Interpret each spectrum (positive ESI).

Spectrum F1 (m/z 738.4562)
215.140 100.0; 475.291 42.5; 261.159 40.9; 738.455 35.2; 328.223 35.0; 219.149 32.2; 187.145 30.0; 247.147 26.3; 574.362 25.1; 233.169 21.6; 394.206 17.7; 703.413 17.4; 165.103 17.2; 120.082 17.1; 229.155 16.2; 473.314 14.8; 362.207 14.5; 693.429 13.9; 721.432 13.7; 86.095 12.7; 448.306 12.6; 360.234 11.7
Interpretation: Precursor loses NH3 to 721.432. Low-mass fragments fit 86.095 C5H12N+. Formula candidates: C35H68N3O11S+ (score 0.10, explains 100%). Observed at 5.2 min.

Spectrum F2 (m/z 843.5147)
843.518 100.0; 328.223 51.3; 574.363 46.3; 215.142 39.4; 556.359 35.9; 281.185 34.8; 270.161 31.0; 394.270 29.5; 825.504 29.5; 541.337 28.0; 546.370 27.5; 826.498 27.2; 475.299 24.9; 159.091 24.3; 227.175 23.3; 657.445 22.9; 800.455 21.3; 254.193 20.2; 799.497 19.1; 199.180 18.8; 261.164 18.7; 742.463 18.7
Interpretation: Precursor loses H2O to 825.504. Observed at 6.1 min.

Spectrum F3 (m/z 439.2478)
299.259 100.0 C18H35O3+ (loss of C2H5O5P); 437.236 29.2; 300.263 24.9; 268.265 20.2; 437.193 14.5; 155.011 10.2; 95.086 8.7 C7H11+; 269.266 7.9; 172.097 6.8; 81.071 6.2 C6H9+; 116.071 6.0; 109.101 5.8 C8H13+; 183.148 5.7; 419.223 5.6; 285.239 4.7; 84.045 4.6; 96.087 4.4; 332.783 4.4; 193.143 4.3 C9H21O4+; 267.786 4.3; 236.942 4.3; 120.080 4.1
Interpretation: Tentatively the lipid LPG 14:0 (C20H41O9P, [M+H-H2O]+). A better scan would help confirm this. Confidence 0.62. Observed at 6.1 min.

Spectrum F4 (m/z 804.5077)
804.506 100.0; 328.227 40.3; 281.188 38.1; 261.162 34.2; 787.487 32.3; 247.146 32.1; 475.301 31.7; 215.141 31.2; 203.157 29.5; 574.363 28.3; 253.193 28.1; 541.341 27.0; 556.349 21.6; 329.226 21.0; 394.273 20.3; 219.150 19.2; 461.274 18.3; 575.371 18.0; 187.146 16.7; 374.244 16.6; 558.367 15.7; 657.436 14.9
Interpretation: Precursor loses NH3 to 787.487. Observed at 7.0 min.

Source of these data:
Source given for the study: environmental samples
Mass spectrometer: maXis
Preparation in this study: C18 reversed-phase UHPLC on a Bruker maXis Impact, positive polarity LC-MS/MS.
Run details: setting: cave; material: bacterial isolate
Study: Cave Bacteria Metabolic Profiling
Tags: Cave Bacteria
Accession: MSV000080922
